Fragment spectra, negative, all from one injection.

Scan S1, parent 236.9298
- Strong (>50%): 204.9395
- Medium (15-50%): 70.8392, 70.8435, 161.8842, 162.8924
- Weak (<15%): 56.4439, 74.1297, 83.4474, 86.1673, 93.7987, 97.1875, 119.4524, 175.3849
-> Likely inorganic or metal-containing ion. Elutes at 1197 s. Collision energy 21.5.

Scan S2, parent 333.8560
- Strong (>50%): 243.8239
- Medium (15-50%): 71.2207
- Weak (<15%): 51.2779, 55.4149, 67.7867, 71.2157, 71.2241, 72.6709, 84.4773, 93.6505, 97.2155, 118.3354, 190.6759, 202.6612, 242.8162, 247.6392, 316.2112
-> Likely inorganic or metal-containing ion. This scan alone may not settle the call. Elutes at 1206 s. Collision energy 21.5.

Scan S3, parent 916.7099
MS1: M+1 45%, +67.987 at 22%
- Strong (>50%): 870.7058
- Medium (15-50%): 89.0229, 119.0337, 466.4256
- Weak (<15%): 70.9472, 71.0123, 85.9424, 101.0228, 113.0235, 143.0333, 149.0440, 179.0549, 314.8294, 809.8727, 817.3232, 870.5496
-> The ion is C51H98NO12-. Elutes at 1289 s. Collision energy 21.5.

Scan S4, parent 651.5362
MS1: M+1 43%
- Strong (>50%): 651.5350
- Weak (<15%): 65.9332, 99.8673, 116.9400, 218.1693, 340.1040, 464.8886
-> Likely inorganic or metal-containing ion. Elutes at 1529 s. Collision energy 21.5.

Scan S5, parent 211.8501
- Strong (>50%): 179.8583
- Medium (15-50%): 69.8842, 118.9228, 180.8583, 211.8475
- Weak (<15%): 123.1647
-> Likely inorganic or metal-containing ion. Elutes at 1607 s. Collision energy 21.5.

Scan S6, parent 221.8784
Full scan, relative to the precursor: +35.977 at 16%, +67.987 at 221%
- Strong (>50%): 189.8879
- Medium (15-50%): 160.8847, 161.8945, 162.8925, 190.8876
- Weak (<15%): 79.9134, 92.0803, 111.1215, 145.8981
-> Likely inorganic or metal-containing ion. Elutes at 1819 s. Collision energy 21.5.

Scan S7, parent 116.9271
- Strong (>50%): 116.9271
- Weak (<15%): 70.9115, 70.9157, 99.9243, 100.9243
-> Likely inorganic or metal-containing ion. Elutes at 2099 s. Collision energy 21.5.

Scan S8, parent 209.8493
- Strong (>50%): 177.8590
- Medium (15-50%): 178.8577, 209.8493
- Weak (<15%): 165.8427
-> Likely inorganic or metal-containing ion. Elutes at 2249 s. Collision energy 21.5.

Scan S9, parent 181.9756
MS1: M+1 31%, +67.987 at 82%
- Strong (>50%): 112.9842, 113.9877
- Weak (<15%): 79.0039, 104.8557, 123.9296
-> Likely inorganic or metal-containing ion. Elutes at 2306 s. Collision energy 21.5.

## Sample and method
Sample origin: Solanum lycopersicum
MS platform: Thermo Q Exactive Plus Orbitrap
Preparation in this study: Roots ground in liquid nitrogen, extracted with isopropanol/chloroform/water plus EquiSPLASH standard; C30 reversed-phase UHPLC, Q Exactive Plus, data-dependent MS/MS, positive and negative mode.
Sample: material: roots; method: C30 reversed phase, negative mode; treatment: control (no waterlogging); strain: Moneymaker; extract: isopropanol/chloroform/methanol lipid extraction
Title: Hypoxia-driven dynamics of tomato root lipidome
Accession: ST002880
